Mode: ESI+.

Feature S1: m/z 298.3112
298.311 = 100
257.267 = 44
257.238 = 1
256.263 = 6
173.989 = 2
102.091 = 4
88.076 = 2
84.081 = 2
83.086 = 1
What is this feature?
Likely formula C19H39NO ([M+H]+, ion C19H40NO+). Retention 8.2 min.

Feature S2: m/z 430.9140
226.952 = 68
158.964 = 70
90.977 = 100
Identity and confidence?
Likely salt cluster ion: C6H6O12Na7+. Retention 8.3 min.

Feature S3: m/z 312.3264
312.327 = 100 precursor
143.026 = 1
121.925 = 1
118.113 = 1
109.867 = 1
107.967 = 2
91.906 = 1
90.977 = 2
88.076 = 15 C4H10NO+
Which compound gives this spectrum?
Ion formula probably C20H42NO+. Retention 8.4 min.
Chance of each structure for C20H41NO [M+H]+: 4-hexadecylmorpholine, CCCCCCCCCCCCCCCCN1CCOCC1 6%; N-hexadecylbutanamide, CCCCCCCCCCCCCCCCNC(=O)CCC 4%; none of these 90%

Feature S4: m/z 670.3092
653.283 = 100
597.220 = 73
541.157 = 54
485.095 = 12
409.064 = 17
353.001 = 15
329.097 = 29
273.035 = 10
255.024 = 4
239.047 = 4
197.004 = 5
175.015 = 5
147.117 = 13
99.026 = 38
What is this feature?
Mass differences fit NH3 to 653.283. Low-mass fragments fit 147.117 C11H15+. Retention 8.4 min.

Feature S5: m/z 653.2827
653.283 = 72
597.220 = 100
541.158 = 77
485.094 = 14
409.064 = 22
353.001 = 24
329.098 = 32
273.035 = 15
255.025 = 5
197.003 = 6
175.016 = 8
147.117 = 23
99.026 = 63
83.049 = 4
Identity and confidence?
Mass differences fit C4H8 to 597.220. Low-mass fragments fit 147.117 C11H15+. Retention 8.4 min.

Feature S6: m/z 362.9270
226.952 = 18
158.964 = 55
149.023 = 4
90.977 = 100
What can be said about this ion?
Likely salt cluster ion: C5H5O10Na6+. Retention 8.5 min.

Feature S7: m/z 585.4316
221.154 = 7 C14H21O2+
175.148 = 6 C13H19+
159.117 = 7 C12H15+
157.102 = 6 C12H13+
145.101 = 9 C11H13+
135.117 = 5 C10H15+
133.101 = 10 C10H13+
127.112 = 14 C8H15O+
121.101 = 5 C9H13+
119.086 = 10 C9H11+
109.101 = 100 C8H13+
107.086 = 7 C8H11+
93.070 = 6 C7H9+
81.070 = 6 C6H9+
What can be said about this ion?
[M+H]+ of C40H56O3; a weak lead is Antheraxanthin, CC(C=CC=C(C)C=CC1=C(C)CC(O)CC1(C)C)=CC=CC=C(C)C=CC=C(C)C=CC12OC1(C)CC(O)CC2(C)C or something close to it. Retention 8.5 min.
Chance of each structure for C40H56O3 [M+H]+: capsanthin, CC(C=CC=C(C)C=CC(=O)C1(C)CC(O)CC1(C)C)=CC=CC=C(C)C=CC=C(C)C=CC1=C(C)CC(O)CC1(C)C 30%; Antheraxanthin, CC(C=CC=C(C)C=CC1=C(C)CC(O)CC1(C)C)=CC=CC=C(C)C=CC=C(C)C=CC12OC1(C)CC(O)CC2(C)C 26%; CC(=O)CCCC(C)(C)C(=O)C=CC(C)=CC=CC(C)=CC=CC=C(C)C=CC=C(C)C=CC12OC1(C)CCCC2(C)C 6%; none of these 38%

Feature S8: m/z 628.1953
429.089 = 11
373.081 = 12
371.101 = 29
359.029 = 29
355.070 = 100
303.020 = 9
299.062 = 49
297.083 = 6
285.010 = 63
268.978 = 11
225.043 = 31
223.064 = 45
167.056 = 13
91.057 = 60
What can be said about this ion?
Reads as siloxane background ion. Retention 8.7 min.

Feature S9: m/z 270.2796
270.280 = 100 precursor
267.768 = 2
252.268 = 3 C17H34N+ (loss of H2O)
224.811 = 2
214.972 = 2
208.866 = 2
184.890 = 2
97.101 = 5 C7H13+
91.903 = 3
85.101 = 4 C6H13+
84.081 = 10 C5H10N+
83.086 = 5 C6H11+
What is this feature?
Likely formula C17H35NO ([M+H]+, ion C17H36NO+). Retention 8.7 min.

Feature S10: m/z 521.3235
521.324 = 100 precursor
514.369 = 2
502.583 = 2
480.355 = 2
413.371 = 2
281.079 = 20 C12H18KO5+
109.983 = 2
What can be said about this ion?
Ion formula probably C28H50KO6+. Another ion of the same compound would help confirm this. Retention 8.8 min.

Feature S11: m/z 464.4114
464.411 = 100 precursor
446.400 = 56 C29H52NO2+ (loss of H2O)
428.389 = 5 C29H50NO+ (loss of 2 H2O)
423.325 = 4
336.325 = 10 C22H42NO+
320.332 = 7 C22H42N+
176.107 = 4 C11H14NO+
149.096 = 5 C10H13O+
131.086 = 7 C10H11+
117.070 = 4 C9H9+
98.060 = 6 C5H8NO+
84.045 = 5 C4H6NO+
81.070 = 5 C6H9+
79.054 = 6 C6H7+
Annotation?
A weak lead: Cer 29:3;O2, C29H53NO3, [M+H]+. Retention 8.8 min.

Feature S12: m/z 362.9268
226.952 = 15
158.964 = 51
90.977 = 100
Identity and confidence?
Likely salt cluster ion: C5H5O10Na6+. Retention 8.8 min.

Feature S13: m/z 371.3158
184.889 = 7
147.065 = 100 C6H11O4+
129.055 = 84 C6H9O3+
111.044 = 52 C6H7O2+
101.060 = 51 C5H9O2+
83.049 = 4 C5H7O+
What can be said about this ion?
Likely Di(2-ethylhexyl) adipate, CCCCC(CC)COC(=O)CCCCC(=O)OCC(CC)CCCC (C22H42O4, [M+H]+). Retention 9.0 min.
Chance of each structure for C22H42O4 [M+H]+: Di(2-ethylhexyl) adipate, CCCCC(CC)COC(=O)CCCCC(=O)OCC(CC)CCCC 71%; bis(2,2,4-trimethylpentyl) hexanedioate, CC(C)CC(C)(C)COC(=O)CCCCC(=O)OCC(C)(C)CC(C)C 5%; Dioctyl adipate, CCCCCCCCOC(=O)CCCCC(=O)OCCCCCCCC 4%; none of these 20%

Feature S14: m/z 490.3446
473.318 = 36 C29H46O3P+ (loss of NH3)
417.255 = 50 C25H38O3P+ (loss of C4H11N)
361.193 = 100 C21H30O3P+
305.130 = 39 C17H22O3P+
249.068 = 14 C13H14O3P+
What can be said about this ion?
Ion formula probably C29H49NO3P+. Retention 9.1 min.
Chance of each structure for C29H45O3P [M+NH4]+: bis(2,4-ditert-butylphenyl) methyl phosphite, COP(Oc1ccc(C(C)(C)C)cc1C(C)(C)C)Oc1ccc(C(C)(C)C)cc1C(C)(C)C 30%; CC(C)(C)c1ccc(OP(C)(=O)Oc2ccc(C(C)(C)C)cc2C(C)(C)C)c(C(C)(C)C)c1 11%; none of these 59%

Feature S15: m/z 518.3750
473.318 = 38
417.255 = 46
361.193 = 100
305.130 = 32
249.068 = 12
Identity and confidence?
Mass differences fit C2H7N to 473.318. Formula candidates: C31H53NO3P+ (score 0.12, explains 97%). Retention 9.1 min.

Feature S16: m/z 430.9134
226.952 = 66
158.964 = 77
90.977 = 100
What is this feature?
Reads as inorganic or metal-containing ion. Retention 9.1 min.

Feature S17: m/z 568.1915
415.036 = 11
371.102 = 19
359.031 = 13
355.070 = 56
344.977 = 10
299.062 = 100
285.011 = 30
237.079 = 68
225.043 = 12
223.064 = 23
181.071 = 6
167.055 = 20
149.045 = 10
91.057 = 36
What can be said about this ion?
Reads as siloxane background ion. Retention 9.1 min.

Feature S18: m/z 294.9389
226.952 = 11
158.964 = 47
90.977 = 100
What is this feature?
Reads as inorganic or metal-containing ion. Retention 9.2 min.

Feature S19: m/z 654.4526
487.324 = 9
431.259 = 13 C29H35O3+
375.196 = 12 C25H27O3+
337.216 = 23 C23H29O2+
325.216 = 100 C22H29O2+
319.134 = 7 C21H19O3+
281.154 = 14 C19H21O2+
269.154 = 67 C18H21O2+
225.091 = 5 C15H13O2+
213.091 = 5 C14H13O2+
175.112 = 62 C12H15O+
163.112 = 4 C11H15O+
Identity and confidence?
[M+NH4]+ of C43H56O4; a weak lead is CC(C)(C)c1ccc(O)c(Cc2cc(C(C)(C)C)cc(Cc3cc(C(C)(C)C)cc(Cc4cc(C(C)(C)C)ccc4O)c3O)c2O)c1 or something close to it. Retention 9.2 min.
Chance of each structure for C43H56O4 [M+NH4]+: CC(C)(C)c1ccc(O)c(Cc2cc(C(C)(C)C)cc(Cc3cc(C(C)(C)C)cc(Cc4cc(C(C)(C)C)ccc4O)c3O)c2O)c1 28%; CC(C)(C)c1cc(Cc2ccc(O)c(C(C)(C)C)c2)c(O)c(Cc2cc(C(C)(C)C)cc(Cc3ccc(O)c(C(C)(C)C)c3)c2O)c1 6%; CC(C)(C)c1cc(C(c2ccc(O)c(C(C)(C)C)c2)C(C)(c2ccc(O)c(C(C)(C)C)c2)c2ccc(O)c(C(C)(C)C)c2)ccc1O 4%; none of these 62%

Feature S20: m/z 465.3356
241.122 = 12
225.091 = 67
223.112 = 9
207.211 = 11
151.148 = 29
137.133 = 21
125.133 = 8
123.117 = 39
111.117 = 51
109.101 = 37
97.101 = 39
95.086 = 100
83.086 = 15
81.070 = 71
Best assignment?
Low-mass fragments fit 151.148 C11H19+, 137.133 C10H17+, 125.133 C9H17+, 123.117 C9H15+, 111.117 C8H15+, 109.101 C8H13+, 97.101 C7H13+, 95.086 C7H11+, 83.086 C6H11+, 81.070 C6H9+. Formula candidates: C31H45O3+ (score 0.48, explains 96%); C24H50O6P+ (score 0.09, explains 96%). Retention 9.3 min.

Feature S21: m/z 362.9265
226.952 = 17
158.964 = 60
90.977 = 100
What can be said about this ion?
Likely salt cluster ion: C5H5O10Na6+. Retention 9.3 min.

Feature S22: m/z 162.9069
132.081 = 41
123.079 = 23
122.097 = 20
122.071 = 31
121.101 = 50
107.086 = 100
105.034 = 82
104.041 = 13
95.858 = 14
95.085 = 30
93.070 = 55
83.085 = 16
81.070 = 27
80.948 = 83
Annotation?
No annotation. Retention 9.4 min.

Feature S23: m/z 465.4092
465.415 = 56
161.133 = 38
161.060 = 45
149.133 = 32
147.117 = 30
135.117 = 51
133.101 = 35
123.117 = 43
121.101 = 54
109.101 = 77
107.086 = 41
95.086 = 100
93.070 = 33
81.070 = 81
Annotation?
Formula candidates: C33H53O+ (score 0.89, explains 95%). If C33H53O+: peaks explained: 161.133 C12H17+, 149.133 C11H17+, 147.117 C11H15+, 135.117 C10H15+, 133.101 C10H13+, 123.117 C9H15+, 121.101 C9H13+, 109.101 C8H13+, 107.086 C8H11+, 95.086 C7H11+, 93.070 C7H9+, 81.070 C6H9+. Retention 9.6 min.

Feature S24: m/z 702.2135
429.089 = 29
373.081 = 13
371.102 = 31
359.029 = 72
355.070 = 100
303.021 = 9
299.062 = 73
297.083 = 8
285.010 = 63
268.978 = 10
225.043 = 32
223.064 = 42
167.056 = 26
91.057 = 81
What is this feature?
Reads as siloxane background ion. Retention 9.6 min.

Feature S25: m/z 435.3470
197.117 = 6 C11H17O3+
179.107 = 100 C11H15O2+
161.096 = 19 C11H13O+
140.070 = 4
137.096 = 4
135.117 = 9 C10H15+
133.101 = 24 C10H13+
121.065 = 6 C8H9O+
109.101 = 4 C8H13+
107.086 = 14 C8H11+
95.086 = 6 C7H11+
93.070 = 7 C7H9+
81.070 = 4 C6H9+
Identity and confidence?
[M+H]+ of C27H46O4; a weak lead is 3-O-palmitoylloliolide, CCCCCCCCCCCCCCCC(=O)OC1CC(C)(C)C2=CC(=O)OC2(C)C1 or something close to it. Retention 9.7 min.
Chance of each structure for C27H46O4 [M+H]+: 3-O-palmitoylloliolide, CCCCCCCCCCCCCCCC(=O)OC1CC(C)(C)C2=CC(=O)OC2(C)C1 51%; none of these 49%

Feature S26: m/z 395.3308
395.332 = 10 precursor
177.164 = 9 C13H21+
163.148 = 10 C12H19+
149.133 = 8 C11H17+
147.080 = 14 C10H11O+
135.117 = 14 C10H15+
123.117 = 8 C9H15+
121.101 = 8 C9H13+
121.065 = 100 C8H9O+
109.101 = 20 C8H13+
97.101 = 10 C7H13+
95.086 = 27 C7H11+
83.086 = 8 C6H11+
81.070 = 15 C6H9+
Which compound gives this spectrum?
Likely formula C28H42O ([M+H]+, ion C28H43O+). Retention 9.7 min.
Chance of each structure for C28H42O [M+H]+: 24-methylenecholesta-1,4-dien-3-one, C=C(CCC(C)C1CCC2C3CCC4=CC(=O)C=CC4(C)C3CCC12C)C(C)C 18%; none of these 82%

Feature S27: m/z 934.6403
731.415 = 25
675.357 = 16
637.301 = 25 C36H45O10+
619.289 = 21
581.238 = 28 C32H37O10+
563.226 = 30
527.300 = 83 C31H43O7+
471.238 = 79 C27H35O7+
415.176 = 100 C23H27O7+
219.175 = 46 C15H23O+ from *Cc1cc(C(C)(C)C)c(O)c(C(C)(C)C)c1
163.112 = 44 C11H15O+
149.060 = 20 C9H9O2+
107.049 = 17 C7H7O+ hydroxybenzyl
83.049 = 20 C5H7O+
Which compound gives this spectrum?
Likely CC(C)(C)c1cc(CCC(=O)OCC(CO)(COC(=O)CCc2cc(C(C)(C)C)c(O)c(C(C)(C)C)c2)COC(=O)CCc2cc(C(C)(C)C)c(O)c(C(C)(C)C)c2)cc(C(C)(C)C)c1O (C56H84O10, [M+NH4]+). Retention 9.7 min.
Chance of each structure for C56H84O10 [M+NH4]+: CC(C)(C)c1cc(CCC(=O)OCC(CO)(COC(=O)CCc2cc(C(C)(C)C)c(O)c(C(C)(C)C)c2)COC(=O)CCc2cc(C(C)(C)C)c(O)c(C(C)(C)C)c2)cc(C(C)(C)C)c1O 74%; none of these 26%

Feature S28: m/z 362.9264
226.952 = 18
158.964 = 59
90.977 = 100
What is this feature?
Reads as inorganic or metal-containing ion. Retention 9.8 min.

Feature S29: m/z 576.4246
509.364 = 23
491.354 = 24
247.133 = 41 C15H19O3+
245.117 = 8 C15H17O3+
231.138 = 32 C15H19O2+
229.123 = 100 C15H17O2+
203.108 = 25 C13H15O2+
191.106 = 11 C12H15O2+
151.076 = 13 C9H11O2+
121.101 = 9 C9H13+
109.101 = 9 C8H13+
95.086 = 11 C7H11+
85.065 = 7 C5H9O+
81.070 = 13 C6H9+
What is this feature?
Ion formula probably C32H59NNaO6+. Another ion of the same compound would help confirm this. Retention 9.8 min.

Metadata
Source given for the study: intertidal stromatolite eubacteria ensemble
MS platform: Q Exactive
Preparation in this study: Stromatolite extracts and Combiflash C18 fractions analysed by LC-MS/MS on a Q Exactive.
Setting: intertidal pool
Study: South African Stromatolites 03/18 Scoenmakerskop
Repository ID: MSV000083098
